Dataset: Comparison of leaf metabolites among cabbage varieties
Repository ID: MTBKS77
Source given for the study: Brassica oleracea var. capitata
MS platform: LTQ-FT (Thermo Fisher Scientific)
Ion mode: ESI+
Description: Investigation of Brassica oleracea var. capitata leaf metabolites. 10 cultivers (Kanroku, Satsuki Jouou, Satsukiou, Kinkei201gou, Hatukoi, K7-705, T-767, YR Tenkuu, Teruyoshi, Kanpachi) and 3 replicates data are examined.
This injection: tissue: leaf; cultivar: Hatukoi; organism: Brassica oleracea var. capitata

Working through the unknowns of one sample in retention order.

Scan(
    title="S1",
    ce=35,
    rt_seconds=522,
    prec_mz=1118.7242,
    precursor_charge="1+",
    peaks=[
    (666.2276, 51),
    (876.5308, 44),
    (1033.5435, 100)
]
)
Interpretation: Best ion formula, uncertain: C60H96N9O11+. Another ion of the same compound would help confirm this. Some main peaks are unassigned, so the spectrum may be mixed.

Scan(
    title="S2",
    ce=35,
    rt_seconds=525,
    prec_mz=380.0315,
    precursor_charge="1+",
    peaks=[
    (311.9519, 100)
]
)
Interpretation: Likely inorganic or metal-containing ion. A better scan would help confirm this. (p = 0.78)

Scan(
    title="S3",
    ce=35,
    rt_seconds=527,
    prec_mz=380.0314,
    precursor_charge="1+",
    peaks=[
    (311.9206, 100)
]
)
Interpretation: Likely inorganic or metal-containing ion. A better scan would help confirm this. (p = 0.78)

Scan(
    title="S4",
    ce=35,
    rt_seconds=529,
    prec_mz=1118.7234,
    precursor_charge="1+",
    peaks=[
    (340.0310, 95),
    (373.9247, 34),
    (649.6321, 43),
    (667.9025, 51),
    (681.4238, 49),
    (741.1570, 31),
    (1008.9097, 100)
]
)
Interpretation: Best ion formula, uncertain: C60H96N9O11+. Another ion of the same compound would help confirm this. Some main peaks are unassigned, so the spectrum may be mixed.

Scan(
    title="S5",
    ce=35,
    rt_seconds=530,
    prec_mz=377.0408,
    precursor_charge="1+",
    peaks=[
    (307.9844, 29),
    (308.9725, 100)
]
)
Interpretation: Likely inorganic or metal-containing ion. A better scan would help confirm this. (p = 0.78)

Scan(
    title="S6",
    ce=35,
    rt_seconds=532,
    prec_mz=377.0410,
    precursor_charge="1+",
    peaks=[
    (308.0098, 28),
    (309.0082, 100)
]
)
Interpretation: Likely inorganic or metal-containing ion. A better scan would help confirm this. (p = 0.78)

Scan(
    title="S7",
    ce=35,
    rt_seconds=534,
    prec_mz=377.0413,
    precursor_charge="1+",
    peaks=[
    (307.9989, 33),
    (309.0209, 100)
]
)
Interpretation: Likely inorganic or metal-containing ion. A better scan would help confirm this. (p = 0.78)

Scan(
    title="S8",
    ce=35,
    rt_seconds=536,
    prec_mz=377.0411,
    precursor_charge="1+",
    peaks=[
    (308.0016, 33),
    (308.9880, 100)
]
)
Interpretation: Likely inorganic or metal-containing ion. A better scan would help confirm this. (p = 0.78)

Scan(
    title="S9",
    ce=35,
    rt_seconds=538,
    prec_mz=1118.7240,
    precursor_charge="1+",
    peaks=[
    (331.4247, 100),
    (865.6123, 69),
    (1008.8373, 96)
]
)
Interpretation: Best ion formula, uncertain: C60H96N9O11+. Another ion of the same compound would help confirm this. Some main peaks are unassigned, so the spectrum may be mixed.

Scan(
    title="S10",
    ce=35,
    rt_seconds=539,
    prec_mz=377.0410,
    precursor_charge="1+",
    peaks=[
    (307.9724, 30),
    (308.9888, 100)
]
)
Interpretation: Likely inorganic or metal-containing ion. A better scan would help confirm this. (p = 0.78)

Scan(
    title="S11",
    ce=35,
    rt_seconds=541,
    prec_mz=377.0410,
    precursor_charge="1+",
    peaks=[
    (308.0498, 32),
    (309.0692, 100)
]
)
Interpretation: Likely inorganic or metal-containing ion. A better scan would help confirm this. (p = 0.78)

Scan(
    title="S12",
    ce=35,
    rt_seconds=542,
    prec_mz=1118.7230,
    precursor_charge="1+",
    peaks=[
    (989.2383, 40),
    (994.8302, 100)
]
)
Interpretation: Best ion formula, uncertain: C60H96N9O11+. Another ion of the same compound would help confirm this. Some main peaks are unassigned, so the spectrum may be mixed.

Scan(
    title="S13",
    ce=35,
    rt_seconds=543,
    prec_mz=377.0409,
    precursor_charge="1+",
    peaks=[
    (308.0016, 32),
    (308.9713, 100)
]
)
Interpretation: Likely inorganic or metal-containing ion. A better scan would help confirm this. (p = 0.78)

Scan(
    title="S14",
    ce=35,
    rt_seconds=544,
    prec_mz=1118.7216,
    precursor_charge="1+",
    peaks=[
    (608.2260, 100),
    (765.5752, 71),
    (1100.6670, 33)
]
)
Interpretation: Best ion formula, uncertain: C60H96N9O11+. Another ion of the same compound would help confirm this. Some main peaks are unassigned, so the spectrum may be mixed.

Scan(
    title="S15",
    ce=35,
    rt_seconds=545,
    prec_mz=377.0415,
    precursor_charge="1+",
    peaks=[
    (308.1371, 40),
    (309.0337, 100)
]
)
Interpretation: Likely inorganic or metal-containing ion. A better scan would help confirm this. (p = 0.78)

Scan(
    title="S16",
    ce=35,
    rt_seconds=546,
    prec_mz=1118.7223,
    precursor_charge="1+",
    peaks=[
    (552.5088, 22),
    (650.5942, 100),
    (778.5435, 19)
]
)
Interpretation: Best ion formula, uncertain: C60H96N9O11+. Another ion of the same compound would help confirm this. (p = 0.83)

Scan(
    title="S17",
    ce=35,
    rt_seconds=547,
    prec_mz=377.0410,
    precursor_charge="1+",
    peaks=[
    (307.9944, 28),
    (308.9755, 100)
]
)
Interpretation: Likely inorganic or metal-containing ion. A better scan would help confirm this. (p = 0.78)

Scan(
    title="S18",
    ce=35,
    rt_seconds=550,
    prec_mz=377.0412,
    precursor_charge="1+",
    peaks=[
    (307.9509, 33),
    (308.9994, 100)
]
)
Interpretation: Likely inorganic or metal-containing ion. A better scan would help confirm this. (p = 0.78)

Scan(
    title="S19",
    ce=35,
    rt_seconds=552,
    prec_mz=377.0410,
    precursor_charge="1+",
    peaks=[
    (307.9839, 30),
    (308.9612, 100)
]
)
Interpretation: Likely inorganic or metal-containing ion. A better scan would help confirm this. (p = 0.78)

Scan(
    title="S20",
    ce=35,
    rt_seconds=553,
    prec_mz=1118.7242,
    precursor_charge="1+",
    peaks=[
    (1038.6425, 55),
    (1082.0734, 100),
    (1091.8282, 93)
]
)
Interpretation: Best ion formula, uncertain: C60H96N9O11+. Another ion of the same compound would help confirm this. Some main peaks are unassigned, so the spectrum may be mixed.

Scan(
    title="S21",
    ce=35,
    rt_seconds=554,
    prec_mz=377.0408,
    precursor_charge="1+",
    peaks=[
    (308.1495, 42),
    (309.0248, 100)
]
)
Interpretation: Likely inorganic or metal-containing ion. A better scan would help confirm this. (p = 0.78)

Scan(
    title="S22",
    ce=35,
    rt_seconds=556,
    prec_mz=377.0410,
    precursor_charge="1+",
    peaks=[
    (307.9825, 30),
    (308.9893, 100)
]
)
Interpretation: Likely inorganic or metal-containing ion. A better scan would help confirm this. (p = 0.78)
